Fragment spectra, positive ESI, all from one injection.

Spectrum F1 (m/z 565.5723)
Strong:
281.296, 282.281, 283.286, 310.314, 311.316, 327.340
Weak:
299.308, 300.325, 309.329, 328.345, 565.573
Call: Likely N-[2-(hexadecanoylamino)ethyl]octadecanamide, CCCCCCCCCCCCCCCCCC(=O)NCCNC(=O)CCCCCCCCCCCCCCC or a close isomer (C36H72N2O2, [M+H]+). Confidence 0.73. Retention time: 9.1 min.
Assigned peaks: m/z 281.296 C18H37N2+ | m/z 282.281 C18H36NO+ | m/z 299.308 C18H39N2O+ | m/z 300.325 C19H42NO+ | m/z 309.329 C20H41N2+ | m/z 310.314 C20H40NO+ | m/z 327.340 C20H43N2O+ | m/z 565.573 C36H73N2O2+ precursor
Candidates for C36H72N2O2 [M+H]+, with the chance of each: N-[2-(hexadecanoylamino)ethyl]octadecanamide, CCCCCCCCCCCCCCCCCC(=O)NCCNC(=O)CCCCCCCCCCCCCCC: 0.73 | not listed: 0.27

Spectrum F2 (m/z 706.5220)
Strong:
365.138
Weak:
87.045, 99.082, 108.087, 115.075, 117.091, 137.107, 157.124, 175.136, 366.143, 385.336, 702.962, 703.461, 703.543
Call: Small ions: 157.124 C9H17O2+, 99.082 C6H11O+, 87.045 C4H7O2+. Retention time: 9.2 min.

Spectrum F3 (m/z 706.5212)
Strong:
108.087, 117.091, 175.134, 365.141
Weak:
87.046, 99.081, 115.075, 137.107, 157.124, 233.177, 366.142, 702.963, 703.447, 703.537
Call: Ion formula probably C41H73NO6P+. Another ion of the same compound would help confirm this. Retention time: 9.2 min.

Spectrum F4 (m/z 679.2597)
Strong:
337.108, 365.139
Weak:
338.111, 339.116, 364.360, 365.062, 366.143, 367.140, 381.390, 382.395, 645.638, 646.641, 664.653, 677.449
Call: Candidate ion formulas, none certain: C33H43O15+ 0.48. Retention time: 9.2 min.

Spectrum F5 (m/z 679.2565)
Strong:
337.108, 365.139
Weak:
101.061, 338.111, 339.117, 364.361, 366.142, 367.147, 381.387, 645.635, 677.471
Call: Candidate ion formulas, none certain: C33H43O15+ 0.30; C40H39O10+ 0.10. Retention time: 9.3 min.

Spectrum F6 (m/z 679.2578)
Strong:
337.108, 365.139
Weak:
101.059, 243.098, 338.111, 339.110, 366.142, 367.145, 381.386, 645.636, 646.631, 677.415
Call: Candidate ion formulas, none certain: C33H43O15+ 0.35; C31H44NaO15+ 0.11. Retention time: 9.3 min.

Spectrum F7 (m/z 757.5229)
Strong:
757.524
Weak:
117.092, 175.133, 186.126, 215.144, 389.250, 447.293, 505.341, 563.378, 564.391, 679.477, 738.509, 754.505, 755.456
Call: Ion formula probably C42H75N2NaO6P+. Another ion of the same compound would help confirm this. Confidence 0.84. Retention time: 9.4 min.
Assigned peaks: m/z 117.092 C6H13O2+ | m/z 175.133 C9H19O3+ | m/z 215.144 C15H19O+ | m/z 679.477 C36H69N2NaO6P+ loss of C6H6 | m/z 757.524 C42H75N2NaO6P+ precursor

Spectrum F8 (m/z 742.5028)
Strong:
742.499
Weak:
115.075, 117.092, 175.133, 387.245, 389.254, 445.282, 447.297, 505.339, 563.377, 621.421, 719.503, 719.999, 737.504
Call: Candidate ion formulas, none certain: C40H73NO9P+ 0.41; C47H68NO6+ 0.10. Retention time: 9.5 min.

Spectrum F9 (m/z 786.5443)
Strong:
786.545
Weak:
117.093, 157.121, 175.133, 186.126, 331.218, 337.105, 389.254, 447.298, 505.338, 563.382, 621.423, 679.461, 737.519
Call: Likely the lipid PC O-36:6 (C44H78NO7P, [M+Na]+). Another ion of the same compound would help confirm this. Confidence 0.70. Retention time: 9.5 min.
Assigned peaks: m/z 117.093 C6H13O2+ | m/z 157.121 C9H17O2+ | m/z 175.133 C9H19O3+ | m/z 186.126 C11H17NNa+ | m/z 786.545 C44H78NNaO7P+ precursor

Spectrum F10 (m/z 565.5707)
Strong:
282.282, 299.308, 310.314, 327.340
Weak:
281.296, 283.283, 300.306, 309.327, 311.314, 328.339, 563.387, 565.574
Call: [M+H]+ of C36H72N2O2; a weak lead is N-[2-(hexadecanoylamino)ethyl]octadecanamide, CCCCCCCCCCCCCCCCCC(=O)NCCNC(=O)CCCCCCCCCCCCCCC or something close to it. This scan alone may not settle the call. Confidence 0.68. Retention time: 9.7 min.
Assigned peaks: m/z 281.296 C18H37N2+ | m/z 282.282 C18H36NO+ | m/z 299.308 C18H39N2O+ | m/z 309.327 C20H41N2+ | m/z 310.314 C20H40NO+ | m/z 327.340 C20H43N2O+ | m/z 565.574 C36H73N2O2+ precursor
Candidates for C36H72N2O2 [M+H]+, with the chance of each: N-[2-(hexadecanoylamino)ethyl]octadecanamide, CCCCCCCCCCCCCCCCCC(=O)NCCNC(=O)CCCCCCCCCCCCCCC: 0.68 | not listed: 0.32

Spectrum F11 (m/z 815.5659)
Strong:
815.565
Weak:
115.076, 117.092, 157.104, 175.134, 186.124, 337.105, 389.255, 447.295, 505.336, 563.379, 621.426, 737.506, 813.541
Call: Ion formula probably C46H81NaO8P+. Another ion of the same compound would help confirm this. Confidence 0.62. Retention time: 9.8 min.
Assigned peaks: m/z 115.076 C6H11O2+ | m/z 117.092 C6H13O2+ | m/z 175.134 C9H19O3+ | m/z 563.379 C31H57NaO5P+ | m/z 737.506 C40H75NaO8P+ loss of C6H6 | m/z 815.565 C46H81NaO8P+ precursor

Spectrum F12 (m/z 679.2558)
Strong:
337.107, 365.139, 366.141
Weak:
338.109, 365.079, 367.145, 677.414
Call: Candidate ion formulas, none certain: C33H43O15+ 0.18; C40H39O10+ 0.08. Retention time: 9.8 min.

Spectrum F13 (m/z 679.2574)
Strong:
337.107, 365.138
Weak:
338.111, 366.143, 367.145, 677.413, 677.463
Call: Candidate ion formulas, none certain: C33H43O15+ 0.28; C31H44NaO15+ 0.11. Retention time: 9.9 min.

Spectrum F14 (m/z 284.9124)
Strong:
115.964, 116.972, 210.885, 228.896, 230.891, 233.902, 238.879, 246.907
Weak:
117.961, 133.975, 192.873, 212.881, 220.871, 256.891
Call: Reads as inorganic or metal-containing ion. Confidence 0.80. Retention time: 10.5 min.

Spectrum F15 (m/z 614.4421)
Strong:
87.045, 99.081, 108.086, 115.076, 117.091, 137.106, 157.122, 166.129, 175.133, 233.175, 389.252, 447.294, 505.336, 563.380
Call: Small ions: 87.045 C4H7O2+. Retention time: 10.7 min.

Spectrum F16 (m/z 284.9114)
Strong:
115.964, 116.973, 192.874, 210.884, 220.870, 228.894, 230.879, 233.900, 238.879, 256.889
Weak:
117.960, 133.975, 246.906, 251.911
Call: Reads as inorganic or metal-containing ion. Confidence 0.80. Retention time: 11.0 min.

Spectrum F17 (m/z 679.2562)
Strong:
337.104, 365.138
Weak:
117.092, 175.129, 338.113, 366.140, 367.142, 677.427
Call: Candidate ion formulas, none certain: C33H43O15+ 0.24; C40H39O10+ 0.11. Retention time: 11.1 min.

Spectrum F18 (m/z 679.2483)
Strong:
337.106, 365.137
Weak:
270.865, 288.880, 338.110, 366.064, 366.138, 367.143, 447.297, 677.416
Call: Candidate ion formulas, none certain: C29H43O18+ 0.32. Retention time: 11.1 min.

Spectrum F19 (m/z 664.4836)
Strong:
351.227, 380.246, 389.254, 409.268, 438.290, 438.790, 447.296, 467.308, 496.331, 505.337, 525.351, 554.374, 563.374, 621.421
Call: Ion formula probably C35H71NO8P+. Another ion of the same compound would help confirm this. Some main peaks are unassigned, so the spectrum may be mixed. Retention time: 11.2 min.

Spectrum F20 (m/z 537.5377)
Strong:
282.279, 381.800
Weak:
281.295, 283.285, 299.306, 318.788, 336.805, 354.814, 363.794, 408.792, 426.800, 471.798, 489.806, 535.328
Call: [M+H]+ of C34H68N2O2; a weak lead is N-[2-(hexadecanoylamino)ethyl]hexadecanamide, CCCCCCCCCCCCCCCC(=O)NCCNC(=O)CCCCCCCCCCCCCCC or something close to it. Some main peaks are unassigned, so the spectrum may be mixed. Retention time: 11.3 min.

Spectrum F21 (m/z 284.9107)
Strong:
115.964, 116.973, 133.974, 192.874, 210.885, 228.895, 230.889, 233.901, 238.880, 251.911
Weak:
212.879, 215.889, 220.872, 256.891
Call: Reads as inorganic or metal-containing ion. Confidence 0.80. Retention time: 11.5 min.

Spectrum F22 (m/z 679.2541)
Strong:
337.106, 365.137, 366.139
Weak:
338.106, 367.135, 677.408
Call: Candidate ion formulas, none certain: C40H39O10+ 0.14. Retention time: 11.9 min.

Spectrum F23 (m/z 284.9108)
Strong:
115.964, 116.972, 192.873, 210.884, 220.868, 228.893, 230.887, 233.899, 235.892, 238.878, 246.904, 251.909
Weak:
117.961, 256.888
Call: Reads as inorganic or metal-containing ion. Confidence 0.80. Retention time: 12.1 min.

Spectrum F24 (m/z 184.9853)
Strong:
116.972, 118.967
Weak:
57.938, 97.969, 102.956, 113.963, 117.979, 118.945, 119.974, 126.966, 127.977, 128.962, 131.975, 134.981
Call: Reads as inorganic or metal-containing ion. Confidence 0.80. Retention time: 12.2 min.

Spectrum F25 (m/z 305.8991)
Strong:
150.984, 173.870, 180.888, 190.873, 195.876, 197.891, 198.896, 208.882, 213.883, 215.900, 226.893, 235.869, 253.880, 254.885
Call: Reads as inorganic or metal-containing ion. Confidence 0.80. Retention time: 12.4 min.

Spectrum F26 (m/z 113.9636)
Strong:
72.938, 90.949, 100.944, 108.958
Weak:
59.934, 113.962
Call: Reads as inorganic or metal-containing ion. Confidence 0.80. Retention time: 12.4 min.

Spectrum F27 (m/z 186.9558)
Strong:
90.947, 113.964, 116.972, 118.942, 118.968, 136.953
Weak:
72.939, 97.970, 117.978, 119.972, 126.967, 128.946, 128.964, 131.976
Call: Reads as inorganic or metal-containing ion. Confidence 0.80. Retention time: 12.4 min.

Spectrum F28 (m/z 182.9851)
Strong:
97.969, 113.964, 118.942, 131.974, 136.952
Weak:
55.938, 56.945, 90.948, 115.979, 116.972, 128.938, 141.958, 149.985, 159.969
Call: Reads as inorganic or metal-containing ion. Confidence 0.80. Retention time: 12.5 min.

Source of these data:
Organism or sample type: Homo sapiens
Acquired on: maXis
Preparation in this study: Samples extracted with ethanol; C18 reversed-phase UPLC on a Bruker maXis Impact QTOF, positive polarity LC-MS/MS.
Clinical group: healthy late preterm infant
Method: C18 RP-UPLC maXis Impact positive mode
Material: skin swab
Repository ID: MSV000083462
